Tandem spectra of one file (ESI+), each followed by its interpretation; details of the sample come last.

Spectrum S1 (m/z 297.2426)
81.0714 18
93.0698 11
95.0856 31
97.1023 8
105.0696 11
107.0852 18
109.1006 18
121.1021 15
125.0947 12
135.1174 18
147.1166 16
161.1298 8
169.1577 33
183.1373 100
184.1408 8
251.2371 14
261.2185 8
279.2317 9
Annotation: Neutral losses: CH2O2 to 251.2371. C18H33O3+; most likely C18H32O3 as [M+H]+. No structure assigned. Confidence 0.82. Observed at 7.6 min.

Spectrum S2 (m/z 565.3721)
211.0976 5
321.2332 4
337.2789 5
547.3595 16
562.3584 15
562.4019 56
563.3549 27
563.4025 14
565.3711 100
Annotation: Best ion formula, uncertain: C30H54NaO8+. This scan alone may not settle the call. Observed at 7.7 min.

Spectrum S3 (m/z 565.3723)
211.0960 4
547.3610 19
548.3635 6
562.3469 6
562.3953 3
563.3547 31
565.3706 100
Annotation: Neutral losses: H2O to 547.3610. Fragment formulas: 547.3610 C30H52NaO7+, 211.0960 C11H15O4+. C30H54NaO8+; most likely C30H54O8 as [M+Na]+. No structure assigned. Observed at 7.8 min.

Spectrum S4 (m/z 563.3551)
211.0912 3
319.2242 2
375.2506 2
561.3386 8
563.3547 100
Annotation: Fragments: 375.2506 C21H36NaO4+, 319.2242 C18H32NaO3+. Composition C30H52NaO8+; not identified further. Observed at 8.0 min.

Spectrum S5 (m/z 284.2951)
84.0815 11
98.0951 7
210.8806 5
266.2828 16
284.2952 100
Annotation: C18H38NO+; most likely C18H37NO as [M+H]+. No structure assigned. Observed at 9.8 min.

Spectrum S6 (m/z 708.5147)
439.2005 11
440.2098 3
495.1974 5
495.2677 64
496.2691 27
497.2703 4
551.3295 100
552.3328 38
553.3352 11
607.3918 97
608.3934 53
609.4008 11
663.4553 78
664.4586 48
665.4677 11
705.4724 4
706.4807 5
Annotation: Neutral losses: C2H7N to 663.4553. Formula candidates: C51H66NO+ (score 0.25, explains 49%). Observed at 11.7 min.

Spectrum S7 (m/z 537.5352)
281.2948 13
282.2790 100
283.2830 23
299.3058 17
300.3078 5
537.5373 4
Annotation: Tentatively N-[2-(hexadecanoylamino)ethyl]hexadecanamide, CCCCCCCCCCCCCCCC(=O)NCCNC(=O)CCCCCCCCCCCCCCC or a related isomer (C34H68N2O2, [M+H]+). Likely class: Fatty Acyls. Confidence 0.68. Observed at 11.9 min.
Possible structures for C34H68N2O2 [M+H]+ (probability): N-[2-(hexadecanoylamino)ethyl]hexadecanamide, CCCCCCCCCCCCCCCC(=O)NCCNC(=O)CCCCCCCCCCCCCCC 0.68; not listed 0.32

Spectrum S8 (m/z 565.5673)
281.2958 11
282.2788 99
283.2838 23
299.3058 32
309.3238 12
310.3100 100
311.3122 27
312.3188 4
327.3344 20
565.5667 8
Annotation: Tentatively N-[2-(hexadecanoylamino)ethyl]octadecanamide, CCCCCCCCCCCCCCCCCC(=O)NCCNC(=O)CCCCCCCCCCCCCCC or a related isomer (C36H72N2O2, [M+H]+). Likely class: Fatty Acyls. Confidence 0.64. Observed at 13.1 min.
Possible structures for C36H72N2O2 [M+H]+ (probability): N-[2-(hexadecanoylamino)ethyl]octadecanamide, CCCCCCCCCCCCCCCCCC(=O)NCCNC(=O)CCCCCCCCCCCCCCC 0.64; not listed 0.36

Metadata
Source given for the study: food metagenome
Mass spectrometer: maXis
Food category: food_source_plant
Material: Grain_mixtures_zoo_foods_soy_base
Extract: ethanol-water (19:1)
Setting: solid material, frozen
Method: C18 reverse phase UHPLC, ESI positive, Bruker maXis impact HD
Title: GFOP - Food - Beverage - Data set 1
MassIVE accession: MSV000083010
